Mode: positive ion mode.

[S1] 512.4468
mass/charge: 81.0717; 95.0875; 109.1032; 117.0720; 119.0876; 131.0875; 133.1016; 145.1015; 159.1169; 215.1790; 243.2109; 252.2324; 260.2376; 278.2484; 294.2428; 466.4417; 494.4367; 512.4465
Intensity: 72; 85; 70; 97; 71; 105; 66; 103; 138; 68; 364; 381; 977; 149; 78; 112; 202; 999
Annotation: Best ion formula, uncertain: C34H58NO2+. Elutes at 22.6 min.
Peaks: 133.1016 C10H13+ | 145.1015 C11H13+ | 159.1169 C12H15+ | 215.1790 C16H23+ | 243.2109 C18H27+ | 252.2324 C16H30NO+ | 260.2376 C18H30N+ | 278.2484 C18H32NO+ | 294.2428 C18H32NO2+ | 466.4417 C33H56N+ | 494.4367 C34H56NO+ | 512.4465 C34H58NO2+ precursor

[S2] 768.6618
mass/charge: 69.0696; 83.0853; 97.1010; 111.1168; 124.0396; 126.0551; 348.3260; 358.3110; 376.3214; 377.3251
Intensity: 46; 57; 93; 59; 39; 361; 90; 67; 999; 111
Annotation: Best ion formula, uncertain: C48H86N3O4+. Elutes at 22.6 min.
Peaks: 69.0696 C5H9+ | 83.0853 C6H11+ | 97.1010 C7H13+ | 111.1168 C8H15+ | 126.0551 C6H8NO2+ | 348.3260 C23H42NO+ | 358.3110 C24H40NO+ | 376.3214 C24H42NO2+

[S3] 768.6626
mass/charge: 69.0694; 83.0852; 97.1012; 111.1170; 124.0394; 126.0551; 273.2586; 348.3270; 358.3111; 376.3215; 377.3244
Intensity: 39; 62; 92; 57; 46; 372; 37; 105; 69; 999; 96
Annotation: Best ion formula, uncertain: C48H86N3O4+. Elutes at 22.7 min.
Peaks: 83.0852 C6H11+ | 97.1012 C7H13+ | 111.1170 C8H15+ | 124.0394 C6H6NO2+ | 126.0551 C6H8NO2+ | 348.3270 C23H42NO+ | 358.3111 C24H40NO+ | 376.3215 C24H42NO2+

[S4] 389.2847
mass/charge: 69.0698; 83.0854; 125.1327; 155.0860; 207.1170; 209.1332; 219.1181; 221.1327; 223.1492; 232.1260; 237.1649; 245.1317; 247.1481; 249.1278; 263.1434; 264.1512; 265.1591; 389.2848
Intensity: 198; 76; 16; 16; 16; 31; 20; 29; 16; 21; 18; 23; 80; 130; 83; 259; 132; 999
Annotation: Tentative formulas, best first: C28H37O+ (score 0.68, explains 81%). Assuming C28H37O+: peaks explained: 265.1591 C19H21O+, 263.1434 C19H19O+, 249.1278 C18H17O+, 247.1481 C19H19+, 245.1317 C19H17+, 237.1649 C18H21+, 223.1492 C17H19+, 221.1327 C17H17+, 209.1332 C16H17+, 207.1170 C16H15+, 155.0860 C12H11+, 125.1327 C9H17+, 83.0854 C6H11+, 69.0698 C5H9+. Elutes at 22.7 min.

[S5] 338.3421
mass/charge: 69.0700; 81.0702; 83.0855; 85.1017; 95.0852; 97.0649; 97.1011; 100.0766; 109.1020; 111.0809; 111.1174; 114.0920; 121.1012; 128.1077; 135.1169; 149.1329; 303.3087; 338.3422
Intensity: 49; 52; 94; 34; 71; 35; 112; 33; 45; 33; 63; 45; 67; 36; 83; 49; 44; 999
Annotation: A weak lead: FA 22:1 amide, C22H43NO, [M+H]+. Elutes at 22.7 min.
Peaks: 69.0700 C5H9+ | 81.0702 C6H9+ | 83.0855 C6H11+ | 85.1017 C6H13+ | 95.0852 C7H11+ | 97.0649 C6H9O+ | 97.1011 C7H13+ | 100.0766 C5H10NO+ | 109.1020 C8H13+ | 111.0809 C7H11O+ | 111.1174 C8H15+ | 114.0920 C6H12NO+ | 121.1012 C9H13+ | 128.1077 C7H14NO+ | 135.1169 C10H15+ | 149.1329 C11H17+ | 338.3422 C22H44NO+ precursor

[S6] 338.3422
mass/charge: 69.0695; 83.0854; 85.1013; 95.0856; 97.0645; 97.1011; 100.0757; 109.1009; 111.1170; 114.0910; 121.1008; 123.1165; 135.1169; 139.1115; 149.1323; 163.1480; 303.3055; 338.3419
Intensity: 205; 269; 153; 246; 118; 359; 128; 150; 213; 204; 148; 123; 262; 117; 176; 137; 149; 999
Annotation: Ion C22H44NO+, likely [M+H]+ of C22H43NO; structure open. Class: Fatty Acyls. Elutes at 22.8 min.
Peaks: 69.0695 C5H9+ | 83.0854 C6H11+ | 85.1013 C6H13+ | 95.0856 C7H11+ | 97.0645 C6H9O+ | 97.1011 C7H13+ | 100.0757 C5H10NO+ | 109.1009 C8H13+ | 111.1170 C8H15+ | 114.0910 C6H12NO+ | 121.1008 C9H13+ | 123.1165 C9H15+ | 135.1169 C10H15+ | 139.1115 C9H15O+ | 149.1323 C11H17+ | 163.1480 C12H19+ | 303.3055 C22H39+ | 338.3419 C22H44NO+ precursor

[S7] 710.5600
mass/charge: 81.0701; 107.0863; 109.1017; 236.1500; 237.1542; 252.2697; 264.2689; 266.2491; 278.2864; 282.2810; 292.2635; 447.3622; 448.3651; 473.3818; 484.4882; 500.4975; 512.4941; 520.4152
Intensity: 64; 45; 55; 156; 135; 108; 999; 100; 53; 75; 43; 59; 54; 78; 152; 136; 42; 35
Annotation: Likely the lipid HexCer 35:3;O2 (C41H75NO8, [M+H]+). Elutes at 22.8 min.
Peaks: 81.0701 C6H9+ | 107.0863 C8H11+ | 109.1017 C8H13+ | 236.1500 C10H22NO5+ | 264.2689 C18H34N+ | 292.2635 C19H34NO+ | 484.4882 C34H62N+

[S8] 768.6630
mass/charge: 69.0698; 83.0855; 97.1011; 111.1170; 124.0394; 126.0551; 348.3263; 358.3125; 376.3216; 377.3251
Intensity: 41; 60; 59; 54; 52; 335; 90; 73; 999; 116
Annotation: Best ion formula, uncertain: C48H86N3O4+. Elutes at 22.8 min.
Peaks: 69.0698 C5H9+ | 83.0855 C6H11+ | 97.1011 C7H13+ | 111.1170 C8H15+ | 124.0394 C6H6NO2+ | 126.0551 C6H8NO2+ | 348.3263 C23H42NO+ | 376.3216 C24H42NO2+

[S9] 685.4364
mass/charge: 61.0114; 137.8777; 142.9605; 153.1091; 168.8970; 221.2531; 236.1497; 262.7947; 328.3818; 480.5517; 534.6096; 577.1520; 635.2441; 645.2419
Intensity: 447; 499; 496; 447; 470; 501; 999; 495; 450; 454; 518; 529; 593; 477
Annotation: The ion is C42H63NaO4P+. Another ion of the same compound would help confirm this. Elutes at 22.9 min.

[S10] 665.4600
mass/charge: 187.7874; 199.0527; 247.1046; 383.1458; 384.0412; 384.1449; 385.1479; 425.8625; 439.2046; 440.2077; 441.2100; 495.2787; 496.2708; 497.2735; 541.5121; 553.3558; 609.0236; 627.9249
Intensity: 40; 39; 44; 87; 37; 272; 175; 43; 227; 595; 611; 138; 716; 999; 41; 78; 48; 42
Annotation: The ion is C42H64O4P+. What was isolated is the M+2 isotope of that ion. Elutes at 23.0 min.

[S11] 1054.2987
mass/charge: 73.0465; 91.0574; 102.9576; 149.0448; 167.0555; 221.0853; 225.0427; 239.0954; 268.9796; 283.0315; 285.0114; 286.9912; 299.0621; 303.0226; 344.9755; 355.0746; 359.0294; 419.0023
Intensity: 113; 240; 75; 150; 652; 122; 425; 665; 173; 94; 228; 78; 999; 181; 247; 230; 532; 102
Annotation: Reads as siloxane background ion. Elutes at 23.0 min.

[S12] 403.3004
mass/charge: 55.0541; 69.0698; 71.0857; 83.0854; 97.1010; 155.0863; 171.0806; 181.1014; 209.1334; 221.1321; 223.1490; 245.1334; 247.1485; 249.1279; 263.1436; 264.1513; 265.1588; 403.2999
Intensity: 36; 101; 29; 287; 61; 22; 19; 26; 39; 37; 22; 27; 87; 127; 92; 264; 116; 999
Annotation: Tentative formulas, best first: C29H39O+ (score 0.61, explains 81%). Assuming C29H39O+: main product ions: 265.1588 C19H21O+, 263.1436 C19H19O+, 249.1279 C18H17O+, 247.1485 C19H19+, 245.1334 C19H17+, 223.1490 C17H19+, 221.1321 C17H17+, 209.1334 C16H17+, 181.1014 C14H13+, 171.0806 C12H11O+, 155.0863 C12H11+, 97.1010 C7H13+, 83.0854 C6H11+, 71.0857 C5H11+, 69.0698 C5H9+, 55.0541 C4H7+. Elutes at 23.1 min.

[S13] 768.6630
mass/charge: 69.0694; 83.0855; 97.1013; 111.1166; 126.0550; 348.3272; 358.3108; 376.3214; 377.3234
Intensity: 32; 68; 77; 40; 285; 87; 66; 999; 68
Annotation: Best ion formula, uncertain: C48H86N3O4+. Elutes at 23.1 min.
Peaks: 83.0855 C6H11+ | 97.1013 C7H13+ | 126.0550 C6H8NO2+ | 348.3272 C23H42NO+ | 358.3108 C24H40NO+ | 376.3214 C24H42NO2+

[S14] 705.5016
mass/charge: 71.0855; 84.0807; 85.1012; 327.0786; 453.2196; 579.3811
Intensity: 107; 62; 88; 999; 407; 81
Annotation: Best ion formula, uncertain: C45H70O4P+. Class: Organic phosphoric acids and derivatives. Elutes at 23.2 min.
Possible structures for C45H69O4P [M+H]+ (probability): 0.09 tris(2-nonylphenyl) phosphate, CCCCCCCCCc1ccccc1OP(=O)(Oc1ccccc1CCCCCCCCC)Oc1ccccc1CCCCCCCCC | 0.07 tris[2-(7-methyloctyl)phenyl] phosphate, CC(C)CCCCCCc1ccccc1OP(=O)(Oc1ccccc1CCCCCCC(C)C)Oc1ccccc1CCCCCCC(C)C | 0.07 tris(4-nonylphenyl) phosphate, CCCCCCCCCc1ccc(OP(=O)(Oc2ccc(CCCCCCCCC)cc2)Oc2ccc(CCCCCCCCC)cc2)cc1 | 0.04 CCCCCCC(C)(C)c1ccc(OP(=O)(Oc2ccc(C(C)(C)CCCCCC)cc2)Oc2ccc(C(C)(C)CCCCCC)cc2)cc1 (in silico) | 0.73 none of these
Peaks: 71.0855 C5H11+ | 85.1012 C6H13+ | 327.0786 C18H16O4P+ | 453.2196 C27H34O4P+

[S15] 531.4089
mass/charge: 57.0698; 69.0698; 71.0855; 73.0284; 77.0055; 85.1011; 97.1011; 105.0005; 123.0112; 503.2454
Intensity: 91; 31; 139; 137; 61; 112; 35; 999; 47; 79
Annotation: Likely CCCCCCCCCCCCOC(=O)CCSCCC(=O)OCCCCCCC(O)CCCCC or a close isomer (C30H58O5S, [M+H]+). Class: Carboxylic acids and derivatives. Elutes at 23.2 min.
Possible structures for C30H58O5S [M+H]+ (probability): 0.30 Didodecyl 3,3'-sulphinylbispropionate, CCCCCCCCCCCCOC(=O)CC[S+]([O-])CCC(=O)OCCCCCCCCCCCC | 0.05 CCCCCCCCCCCCOC(=O)CCSCCC(=O)OCCCCCCC(O)CCCCC | 0.04 CCCCCCCCCCCCOC(=O)CCSCC(O)C(=O)OCCCCCCCCCCCC | 0.03 CC(C)CCCCCCCCCOC(=O)CC[S+]([O-])CCC(=O)OCCCCCCCCCC(C)C (in silico) | 0.03 CCCCCCCCCCCCOC(=O)CCSCCC(=O)OCCCCCCCCCCCCO (in silico) | 0.55 none of these
Peaks: 57.0698 C4H9+ | 71.0855 C5H11+ | 73.0284 C3H5O2+ | 77.0055 C2H5OS+ | 85.1011 C6H13+ | 105.0005 C3H5O2S+ | 123.0112 C3H7O3S+

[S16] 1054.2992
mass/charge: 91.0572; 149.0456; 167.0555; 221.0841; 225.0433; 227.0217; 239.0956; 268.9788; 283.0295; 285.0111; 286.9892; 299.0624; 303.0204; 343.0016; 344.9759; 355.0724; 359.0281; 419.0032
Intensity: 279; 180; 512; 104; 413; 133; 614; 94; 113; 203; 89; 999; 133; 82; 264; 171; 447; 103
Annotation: Reads as siloxane background ion. Elutes at 23.2 min.

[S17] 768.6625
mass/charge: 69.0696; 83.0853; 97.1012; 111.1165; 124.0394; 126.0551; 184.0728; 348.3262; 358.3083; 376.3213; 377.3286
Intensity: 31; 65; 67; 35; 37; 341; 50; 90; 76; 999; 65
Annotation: Best ion formula, uncertain: C48H86N3O4+. Elutes at 23.3 min.
Peaks: 83.0853 C6H11+ | 97.1012 C7H13+ | 126.0551 C6H8NO2+ | 348.3262 C23H42NO+ | 376.3213 C24H42NO2+

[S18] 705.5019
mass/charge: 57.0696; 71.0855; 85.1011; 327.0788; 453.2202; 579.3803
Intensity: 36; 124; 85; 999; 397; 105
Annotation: Best ion formula, uncertain: C45H70O4P+. Class: Organic phosphoric acids and derivatives. Elutes at 23.3 min.
Possible structures for C45H69O4P [M+H]+ (probability): 0.09 tris(2-nonylphenyl) phosphate, CCCCCCCCCc1ccccc1OP(=O)(Oc1ccccc1CCCCCCCCC)Oc1ccccc1CCCCCCCCC | 0.07 tris[2-(7-methyloctyl)phenyl] phosphate, CC(C)CCCCCCc1ccccc1OP(=O)(Oc1ccccc1CCCCCCC(C)C)Oc1ccccc1CCCCCCC(C)C | 0.07 tris(4-nonylphenyl) phosphate, CCCCCCCCCc1ccc(OP(=O)(Oc2ccc(CCCCCCCCC)cc2)Oc2ccc(CCCCCCCCC)cc2)cc1 | 0.04 CCCCCCC(C)(C)c1ccc(OP(=O)(Oc2ccc(C(C)(C)CCCCCC)cc2)Oc2ccc(C(C)(C)CCCCCC)cc2)cc1 (in silico) | 0.73 none of these
Peaks: 71.0855 C5H11+ | 85.1011 C6H13+ | 327.0788 C18H16O4P+ | 453.2202 C27H34O4P+

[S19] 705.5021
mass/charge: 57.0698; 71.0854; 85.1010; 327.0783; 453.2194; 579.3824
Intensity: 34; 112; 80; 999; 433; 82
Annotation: Best ion formula, uncertain: C45H70O4P+. Class: Organic phosphoric acids and derivatives. Elutes at 23.3 min.
Possible structures for C45H69O4P [M+H]+ (probability): 0.09 tris(2-nonylphenyl) phosphate, CCCCCCCCCc1ccccc1OP(=O)(Oc1ccccc1CCCCCCCCC)Oc1ccccc1CCCCCCCCC | 0.07 tris[2-(7-methyloctyl)phenyl] phosphate, CC(C)CCCCCCc1ccccc1OP(=O)(Oc1ccccc1CCCCCCC(C)C)Oc1ccccc1CCCCCCC(C)C | 0.07 tris(4-nonylphenyl) phosphate, CCCCCCCCCc1ccc(OP(=O)(Oc2ccc(CCCCCCCCC)cc2)Oc2ccc(CCCCCCCCC)cc2)cc1 | 0.04 CCCCCCC(C)(C)c1ccc(OP(=O)(Oc2ccc(C(C)(C)CCCCCC)cc2)Oc2ccc(C(C)(C)CCCCCC)cc2)cc1 (in silico) | 0.73 none of these
Peaks: 71.0854 C5H11+ | 85.1010 C6H13+ | 327.0783 C18H16O4P+ | 453.2194 C27H34O4P+

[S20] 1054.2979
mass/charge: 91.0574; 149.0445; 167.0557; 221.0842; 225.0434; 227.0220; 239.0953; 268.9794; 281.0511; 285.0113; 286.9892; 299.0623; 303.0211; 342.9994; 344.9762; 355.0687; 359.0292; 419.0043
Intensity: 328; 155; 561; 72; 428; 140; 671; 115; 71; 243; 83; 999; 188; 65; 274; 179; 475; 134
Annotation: Reads as siloxane background ion. Elutes at 23.4 min.

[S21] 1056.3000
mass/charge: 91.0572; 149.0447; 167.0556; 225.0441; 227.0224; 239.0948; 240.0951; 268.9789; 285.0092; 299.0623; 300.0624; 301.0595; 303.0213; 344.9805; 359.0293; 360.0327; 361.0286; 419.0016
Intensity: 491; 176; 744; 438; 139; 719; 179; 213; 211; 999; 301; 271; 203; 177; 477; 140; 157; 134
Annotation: Reads as siloxane background ion. Elutes at 23.4 min.

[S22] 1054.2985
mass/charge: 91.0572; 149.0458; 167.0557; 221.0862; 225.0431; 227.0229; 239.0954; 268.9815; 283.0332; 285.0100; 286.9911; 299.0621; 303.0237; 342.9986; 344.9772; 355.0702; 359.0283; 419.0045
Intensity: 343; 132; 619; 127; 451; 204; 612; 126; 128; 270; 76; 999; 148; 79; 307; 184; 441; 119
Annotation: Reads as siloxane background ion. Elutes at 23.4 min.

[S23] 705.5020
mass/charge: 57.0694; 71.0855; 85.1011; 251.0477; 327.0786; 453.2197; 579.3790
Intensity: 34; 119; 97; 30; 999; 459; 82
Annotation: Best ion formula, uncertain: C45H70O4P+. Class: Organic phosphoric acids and derivatives. Elutes at 23.5 min.
Possible structures for C45H69O4P [M+H]+ (probability): 0.09 tris(2-nonylphenyl) phosphate, CCCCCCCCCc1ccccc1OP(=O)(Oc1ccccc1CCCCCCCCC)Oc1ccccc1CCCCCCCCC | 0.07 tris[2-(7-methyloctyl)phenyl] phosphate, CC(C)CCCCCCc1ccccc1OP(=O)(Oc1ccccc1CCCCCCC(C)C)Oc1ccccc1CCCCCCC(C)C | 0.07 tris(4-nonylphenyl) phosphate, CCCCCCCCCc1ccc(OP(=O)(Oc2ccc(CCCCCCCCC)cc2)Oc2ccc(CCCCCCCCC)cc2)cc1 | 0.04 CCCCCCC(C)(C)c1ccc(OP(=O)(Oc2ccc(C(C)(C)CCCCCC)cc2)Oc2ccc(C(C)(C)CCCCCC)cc2)cc1 (in silico) | 0.73 none of these
Peaks: 71.0855 C5H11+ | 85.1011 C6H13+ | 327.0786 C18H16O4P+ | 453.2197 C27H34O4P+

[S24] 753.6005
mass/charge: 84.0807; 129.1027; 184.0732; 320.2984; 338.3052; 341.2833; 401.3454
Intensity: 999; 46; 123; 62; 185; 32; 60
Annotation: Tentative formulas, best first: C43H81N2O8+ (score 0.11, explains 70%). Small ions: 84.0807 C5H10N+. Often a marker: 84.0807 (lysine or pipecolate immonium); isomers are possible. Elutes at 23.5 min.

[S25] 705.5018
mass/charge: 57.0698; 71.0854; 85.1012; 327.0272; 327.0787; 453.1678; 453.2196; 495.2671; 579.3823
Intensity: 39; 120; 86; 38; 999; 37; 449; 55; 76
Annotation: Best ion formula, uncertain: C45H70O4P+. Class: Organic phosphoric acids and derivatives. Elutes at 23.5 min.
Possible structures for C45H69O4P [M+H]+ (probability): 0.09 tris(2-nonylphenyl) phosphate, CCCCCCCCCc1ccccc1OP(=O)(Oc1ccccc1CCCCCCCCC)Oc1ccccc1CCCCCCCCC | 0.07 tris[2-(7-methyloctyl)phenyl] phosphate, CC(C)CCCCCCc1ccccc1OP(=O)(Oc1ccccc1CCCCCCC(C)C)Oc1ccccc1CCCCCCC(C)C | 0.07 tris(4-nonylphenyl) phosphate, CCCCCCCCCc1ccc(OP(=O)(Oc2ccc(CCCCCCCCC)cc2)Oc2ccc(CCCCCCCCC)cc2)cc1 | 0.04 CCCCCCC(C)(C)c1ccc(OP(=O)(Oc2ccc(C(C)(C)CCCCCC)cc2)Oc2ccc(C(C)(C)CCCCCC)cc2)cc1 (in silico) | 0.73 none of these
Peaks: 71.0854 C5H11+ | 85.1012 C6H13+ | 327.0787 C18H16O4P+ | 453.2196 C27H34O4P+ | 495.2671 C30H40O4P+

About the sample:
Source given for the study: environmental samples
Instrument: Q Exactive
Preparation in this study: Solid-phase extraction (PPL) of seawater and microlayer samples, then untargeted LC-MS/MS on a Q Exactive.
Sample metadata: extract: solid-phase extraction (PPL); material: total organic matter; setting: seaspray mesocosm
Title: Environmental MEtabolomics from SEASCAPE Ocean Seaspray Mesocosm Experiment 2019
